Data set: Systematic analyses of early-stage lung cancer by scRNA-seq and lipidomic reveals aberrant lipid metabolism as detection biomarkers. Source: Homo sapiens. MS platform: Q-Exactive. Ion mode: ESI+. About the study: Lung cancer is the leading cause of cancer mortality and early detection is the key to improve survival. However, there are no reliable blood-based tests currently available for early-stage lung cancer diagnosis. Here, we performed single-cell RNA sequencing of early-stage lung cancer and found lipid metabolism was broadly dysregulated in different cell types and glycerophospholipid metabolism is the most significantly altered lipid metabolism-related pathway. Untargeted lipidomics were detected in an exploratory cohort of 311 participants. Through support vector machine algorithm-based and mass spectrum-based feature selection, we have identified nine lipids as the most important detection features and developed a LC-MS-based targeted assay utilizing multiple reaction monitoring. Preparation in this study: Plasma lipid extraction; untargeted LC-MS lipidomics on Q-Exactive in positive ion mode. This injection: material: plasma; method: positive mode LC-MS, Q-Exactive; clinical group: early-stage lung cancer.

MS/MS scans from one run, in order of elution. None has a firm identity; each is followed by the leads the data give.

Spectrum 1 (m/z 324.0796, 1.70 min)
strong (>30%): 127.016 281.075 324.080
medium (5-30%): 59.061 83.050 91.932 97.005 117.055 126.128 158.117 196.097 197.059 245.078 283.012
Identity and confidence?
Precursor loses HNCO to 281.075. Small ions: 117.055 C5H9O3+, 59.061 C2H7N2+. Formula: undetermined. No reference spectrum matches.

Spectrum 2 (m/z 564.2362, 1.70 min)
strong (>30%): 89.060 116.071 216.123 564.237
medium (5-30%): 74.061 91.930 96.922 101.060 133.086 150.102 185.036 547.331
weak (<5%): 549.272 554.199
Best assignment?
Small ions: 116.071 C5H10NO2+, 89.060 C4H9O2+, 74.061 C3H8NO+. Possible markers: 89.060 (polyethylene glycol unit). Formula: undetermined. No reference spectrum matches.

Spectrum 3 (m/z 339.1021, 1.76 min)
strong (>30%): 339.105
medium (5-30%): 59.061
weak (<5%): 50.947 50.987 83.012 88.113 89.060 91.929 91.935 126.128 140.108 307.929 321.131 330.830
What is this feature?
Small ions: 126.128 C8H16N+, 89.060 C4H9O2+, 88.113 C5H14N+, 59.061 C2H7N2+. Possible markers: 89.060 (polyethylene glycol unit). Formula: undetermined. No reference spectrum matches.

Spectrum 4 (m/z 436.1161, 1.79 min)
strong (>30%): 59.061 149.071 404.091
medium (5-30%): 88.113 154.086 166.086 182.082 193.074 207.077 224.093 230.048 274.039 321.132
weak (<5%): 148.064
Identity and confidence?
Precursor loses CH4O to 404.091. Small ions: 88.113 C5H14N+, 59.061 C2H7N2+. Formula candidates: C19H22N3O7S+ 0.32. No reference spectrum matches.

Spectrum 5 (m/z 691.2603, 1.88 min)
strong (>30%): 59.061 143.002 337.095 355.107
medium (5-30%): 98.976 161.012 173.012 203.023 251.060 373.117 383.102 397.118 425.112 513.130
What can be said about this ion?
Small ions: 59.061 C2H7N2+. Formula: undetermined. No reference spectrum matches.

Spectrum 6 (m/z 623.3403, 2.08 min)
strong (>30%): 59.061 255.211 [C19H27+] 273.222 [C19H29O+] 449.250
medium (5-30%): 88.113 91.930 145.102 [C11H13+] 147.117 [C11H15+] 161.132 [C12H17+] 173.133 [C13H17+] 255.186 429.302 [C27H41O4+] 550.894 623.336
What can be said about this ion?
C33H51O11+; most likely C33H50O11 as [M+H]+. No structure assigned. Estimated probability 0.80.

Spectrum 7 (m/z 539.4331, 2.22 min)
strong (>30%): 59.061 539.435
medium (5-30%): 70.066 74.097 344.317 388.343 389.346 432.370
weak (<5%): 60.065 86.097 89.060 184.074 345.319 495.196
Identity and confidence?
Tentative composition C28H60NO8+. The selected precursor is its M+1 isotope peak.

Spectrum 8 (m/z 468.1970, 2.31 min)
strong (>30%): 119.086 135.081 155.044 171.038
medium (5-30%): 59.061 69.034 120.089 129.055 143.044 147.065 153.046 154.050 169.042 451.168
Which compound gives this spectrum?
Small ions: 59.061 C2H7N2+. Formula: undetermined. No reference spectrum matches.

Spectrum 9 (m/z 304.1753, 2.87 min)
strong (>30%): 113.060 [C6H9O2+ from *CCOC(=O)C(=C)C]
medium (5-30%): 69.034 [C4H5O+ from *C(=O)C(=C)C] 88.077
weak (<5%): 70.066 89.080 106.087 114.063
Annotation?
Likely C=C(C)C(=O)OCCOCCOCCOC(=O)C(=C)C (C14H22O6, [M+NH4]+). Estimated probability 0.70.
Candidates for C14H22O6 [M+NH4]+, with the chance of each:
  C=C(C)C(=O)OCCOCCOCCOC(=O)C(=C)C 0.70
  none of these 0.30

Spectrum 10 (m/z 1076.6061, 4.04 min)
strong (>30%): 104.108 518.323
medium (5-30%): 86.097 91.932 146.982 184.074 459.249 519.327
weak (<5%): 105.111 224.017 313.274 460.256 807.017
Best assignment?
Small ions: 104.108 C5H14NO+, 86.097 C5H12N+. Possible markers: 104.108 (choline). Formula: undetermined. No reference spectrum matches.

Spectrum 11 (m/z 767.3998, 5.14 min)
strong (>30%): 59.061 [C2H7N2+]
medium (5-30%): 91.932 104.108 [C5H14NO+] 116.107 [C6H14NO+] 195.191 198.939 263.065
weak (<5%): 61.940
Best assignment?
Tentative composition C44H55N4O8+. Estimated probability 0.51.
Candidates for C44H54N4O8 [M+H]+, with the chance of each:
  CC(C)C(NC(=O)OCc1ccccc1)C(=O)NC(Cc1ccccc1)C(O)C(O)C(Cc1ccccc1)NC(=O)C(NC(=O)OCc1ccccc1)C(C)C 0.39
  none of these 0.61

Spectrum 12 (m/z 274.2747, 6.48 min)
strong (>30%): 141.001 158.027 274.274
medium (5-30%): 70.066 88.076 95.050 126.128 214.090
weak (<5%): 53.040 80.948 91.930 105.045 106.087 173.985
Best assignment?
Ion formula C16H36NO2+; adduct and structure open.

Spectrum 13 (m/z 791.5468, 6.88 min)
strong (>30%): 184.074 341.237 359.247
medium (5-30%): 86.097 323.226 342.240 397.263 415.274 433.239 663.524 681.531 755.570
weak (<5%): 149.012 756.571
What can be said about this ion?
Precursor loses HCl to 755.570. Small ions: 86.097 C5H12N+. Formula: undetermined. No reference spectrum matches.

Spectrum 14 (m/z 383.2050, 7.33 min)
strong (>30%): 383.205 [C18H32NaO7+ (precursor)]
medium (5-30%): 59.061 81.071 [C6H9+] 95.086 [C7H11+] 103.076 [C5H11O2+ from *C(=O)OCCCC] 327.141 [C14H24NaO7+ (loss of C4H8)]
weak (<5%): 59.050 [C3H7O+] 87.045 [C4H7O2+] 91.930 107.050 [C7H7O+] 107.086 [C8H11+] 109.102 [C8H13+] 133.101 [C10H13+] 267.120 [C12H20NaO5+]
What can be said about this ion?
Likely Tributyl citrate, CCCCOC(=O)CC(O)(CC(=O)OCCCC)C(=O)OCCCC (C18H32O7, [M+Na]+). This scan alone may not settle the call. Estimated probability 0.71.
Candidates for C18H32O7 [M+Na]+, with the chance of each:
  Tributyl citrate, CCCCOC(=O)CC(O)(CC(=O)OCCCC)C(=O)OCCCC 0.71
  none of these 0.29

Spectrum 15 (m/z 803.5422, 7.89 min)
strong (>30%): 413.268
medium (5-30%): 68.945 73.029 [C3H5O2+] 91.928 91.933 169.155 184.075 223.884 301.138 303.766 633.515
Best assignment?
Tentative composition C48H76NaO8+. This scan alone may not settle the call. Estimated probability 0.72.

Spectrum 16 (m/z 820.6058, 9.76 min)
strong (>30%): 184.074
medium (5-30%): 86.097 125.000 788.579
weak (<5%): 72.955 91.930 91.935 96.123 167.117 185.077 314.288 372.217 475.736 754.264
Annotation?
Precursor loses CH4O to 788.579. Small ions: 86.097 C5H12N+. Formula: undetermined. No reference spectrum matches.

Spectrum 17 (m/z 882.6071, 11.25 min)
strong (>30%): 184.074 [C5H15NO4P+] 197.073
medium (5-30%): 86.097 [C5H12N+] 91.930 125.000 [C2H6O4P+] 199.070 217.159 [C15H21O+] 824.554
weak (<5%): 161.096 [C11H13O+] 181.041 185.077 825.559
What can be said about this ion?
C52H85NO8P+; most likely C52H84NO8P as [M+H]+. No structure assigned. Class: Glycerophospholipids. This scan alone may not settle the call. Estimated probability 0.87.

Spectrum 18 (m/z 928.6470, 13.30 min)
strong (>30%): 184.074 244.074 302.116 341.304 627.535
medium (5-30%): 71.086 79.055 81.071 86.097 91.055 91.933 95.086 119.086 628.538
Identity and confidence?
Small ions: 119.086 C9H11+, 95.086 C7H11+, 91.055 C7H7+, 86.097 C5H12N+, 81.071 C6H9+, 79.055 C6H7+, 71.086 C5H11+. Possible markers: 91.055 (benzyl or tropylium). Formula: undetermined. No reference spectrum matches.

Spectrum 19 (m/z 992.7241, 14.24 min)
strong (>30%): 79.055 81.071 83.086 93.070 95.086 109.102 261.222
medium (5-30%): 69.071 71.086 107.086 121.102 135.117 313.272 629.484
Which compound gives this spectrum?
Small ions: 109.102 C8H13+, 107.086 C8H11+, 95.086 C7H11+, 93.070 C7H9+, 83.086 C6H11+, 81.071 C6H9+, 79.055 C6H7+, 71.086 C5H11+, 69.071 C5H9+. Formula: undetermined. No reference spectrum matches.

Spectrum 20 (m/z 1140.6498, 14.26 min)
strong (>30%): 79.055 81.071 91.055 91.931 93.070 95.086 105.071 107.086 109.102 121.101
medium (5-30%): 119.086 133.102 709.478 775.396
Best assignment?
Small ions: 119.086 C9H11+, 109.102 C8H13+, 107.086 C8H11+, 105.071 C8H9+, 95.086 C7H11+, 93.070 C7H9+, 91.055 C7H7+, 81.071 C6H9+, 79.055 C6H7+. Possible markers: 91.055 (benzyl or tropylium). Formula: undetermined. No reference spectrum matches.

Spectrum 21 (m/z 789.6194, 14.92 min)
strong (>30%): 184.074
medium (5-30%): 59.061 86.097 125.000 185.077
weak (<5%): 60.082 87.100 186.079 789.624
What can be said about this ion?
Small ions: 86.097 C5H12N+, 59.061 C2H7N2+. Formula: undetermined. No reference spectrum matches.

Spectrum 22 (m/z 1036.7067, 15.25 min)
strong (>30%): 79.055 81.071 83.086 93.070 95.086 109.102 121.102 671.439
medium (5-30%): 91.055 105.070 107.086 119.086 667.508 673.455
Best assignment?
Small ions: 119.086 C9H11+, 109.102 C8H13+, 107.086 C8H11+, 105.070 C8H9+, 95.086 C7H11+, 93.070 C7H9+, 91.055 C7H7+, 83.086 C6H11+, 81.071 C6H9+, 79.055 C6H7+. Possible markers: 91.055 (benzyl or tropylium). Formula: undetermined. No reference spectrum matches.

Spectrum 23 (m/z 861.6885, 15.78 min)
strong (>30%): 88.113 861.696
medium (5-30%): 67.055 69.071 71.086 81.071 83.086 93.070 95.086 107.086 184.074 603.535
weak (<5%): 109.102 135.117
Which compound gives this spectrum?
Tentative composition C54H94NaO6+. This ion alone may not settle the call. Much of the strong signal is not assigned to this ion.

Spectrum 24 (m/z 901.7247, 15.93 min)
strong (>30%): 901.726 [C57H98NaO6+ (precursor)]
medium (5-30%): 67.055 [C5H7+] 69.071 [C5H9+] 74.097 79.055 [C6H7+] 81.071 [C6H9+] 93.071 [C7H9+] 95.086 [C7H11+] 109.102 [C8H13+] 599.500 [C37H68NaO4+] 621.486
weak (<5%): 83.086 [C6H11+] 123.117 [C9H15+] 602.510
What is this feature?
Tentative composition C57H98NaO6+.

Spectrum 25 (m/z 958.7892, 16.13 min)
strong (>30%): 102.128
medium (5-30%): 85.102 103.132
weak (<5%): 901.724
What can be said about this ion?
Small ions: 102.128 C6H16N+, 85.102 C6H13+. Formula: undetermined. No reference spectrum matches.
